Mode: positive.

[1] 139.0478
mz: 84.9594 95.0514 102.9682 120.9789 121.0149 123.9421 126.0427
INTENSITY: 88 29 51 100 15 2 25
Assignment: Likely inorganic or metal-containing ion. Confidence 0.80. Elutes at 1.5 min.

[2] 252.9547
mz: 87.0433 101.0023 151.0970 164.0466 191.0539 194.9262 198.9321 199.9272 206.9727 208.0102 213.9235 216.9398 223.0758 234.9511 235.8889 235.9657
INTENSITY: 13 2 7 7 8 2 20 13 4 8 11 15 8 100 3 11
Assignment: Likely inorganic or metal-containing ion. Confidence 0.80. Elutes at 1.3 min.

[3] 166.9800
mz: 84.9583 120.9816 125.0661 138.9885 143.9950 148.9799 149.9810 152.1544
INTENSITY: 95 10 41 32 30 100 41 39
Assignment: Likely inorganic or metal-containing ion. A better scan would help confirm this. Confidence 0.65. Elutes at 1.3 min.

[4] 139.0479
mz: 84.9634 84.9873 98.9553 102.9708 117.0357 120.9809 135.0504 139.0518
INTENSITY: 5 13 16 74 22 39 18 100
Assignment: Likely inorganic or metal-containing ion. A better scan would help confirm this. Confidence 0.78. Elutes at 1.6 min.

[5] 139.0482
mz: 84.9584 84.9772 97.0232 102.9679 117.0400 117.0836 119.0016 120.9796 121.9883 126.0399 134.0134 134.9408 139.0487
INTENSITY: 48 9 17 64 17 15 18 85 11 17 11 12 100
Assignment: Likely inorganic or metal-containing ion. Confidence 0.80. Elutes at 1.5 min.

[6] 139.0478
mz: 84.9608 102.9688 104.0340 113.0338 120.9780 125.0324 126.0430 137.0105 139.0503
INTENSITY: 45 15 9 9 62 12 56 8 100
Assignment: Likely inorganic or metal-containing ion. Confidence 0.80. Elutes at 1.8 min.

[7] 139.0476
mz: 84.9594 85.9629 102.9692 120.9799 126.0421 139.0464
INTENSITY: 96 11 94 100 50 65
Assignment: Likely inorganic or metal-containing ion. Confidence 0.80. Elutes at 1.4 min.

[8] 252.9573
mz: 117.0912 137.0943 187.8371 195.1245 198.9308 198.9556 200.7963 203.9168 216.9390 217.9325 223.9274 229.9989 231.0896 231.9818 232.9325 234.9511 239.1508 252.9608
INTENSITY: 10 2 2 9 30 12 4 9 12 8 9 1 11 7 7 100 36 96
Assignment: Likely inorganic or metal-containing ion. A better scan would help confirm this. Confidence 0.77. Elutes at 1.8 min.

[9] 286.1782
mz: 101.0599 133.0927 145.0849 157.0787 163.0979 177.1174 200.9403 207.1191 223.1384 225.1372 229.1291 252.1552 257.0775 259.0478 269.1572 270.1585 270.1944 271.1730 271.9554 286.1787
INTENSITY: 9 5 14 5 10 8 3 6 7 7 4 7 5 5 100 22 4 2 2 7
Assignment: Tentative composition C18H24NO2+. A better scan would help confirm this. Much of the strong signal is not assigned to this ion. Elutes at 1.3 min.

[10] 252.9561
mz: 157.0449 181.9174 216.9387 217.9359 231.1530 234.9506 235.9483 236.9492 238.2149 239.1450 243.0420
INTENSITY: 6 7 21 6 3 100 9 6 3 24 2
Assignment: Likely inorganic or metal-containing ion. Confidence 0.80. Elutes at 1.7 min.

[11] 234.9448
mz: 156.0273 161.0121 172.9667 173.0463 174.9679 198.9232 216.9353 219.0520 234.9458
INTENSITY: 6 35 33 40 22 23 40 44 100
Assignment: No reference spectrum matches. No confident formula. Losses from the precursor: H2O to 216.9353, 2 H2O to 198.9232. Elutes at 1.3 min.

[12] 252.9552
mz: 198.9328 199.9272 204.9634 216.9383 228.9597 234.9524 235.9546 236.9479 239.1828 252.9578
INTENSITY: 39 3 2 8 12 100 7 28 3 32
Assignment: Likely inorganic or metal-containing ion. Confidence 0.80. Elutes at 1.3 min.

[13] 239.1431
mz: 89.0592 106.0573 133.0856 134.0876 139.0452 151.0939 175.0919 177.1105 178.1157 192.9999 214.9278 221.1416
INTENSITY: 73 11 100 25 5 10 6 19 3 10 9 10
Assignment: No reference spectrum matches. Candidate ion formulas, none certain: C9H23N2O3S+, score 0.13. By mass alone: 89.0592 C4H9O2+. Elutes at 1.3 min.

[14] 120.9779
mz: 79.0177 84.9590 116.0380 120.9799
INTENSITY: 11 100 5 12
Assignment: Likely inorganic or metal-containing ion. A better scan would help confirm this. Confidence 0.75. Elutes at 1.6 min.

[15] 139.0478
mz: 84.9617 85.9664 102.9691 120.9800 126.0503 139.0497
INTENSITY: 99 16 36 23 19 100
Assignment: Likely inorganic or metal-containing ion. Confidence 0.80. Elutes at 1.5 min.

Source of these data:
Source: Homo sapiens
MS platform: maXis
This injection: material: facial skin swab; clinical group: healthy; method: C18 reverse phase, ESI positive, maXis; extract: ethanol-water 1:1
Data set: Shiseido skin samples
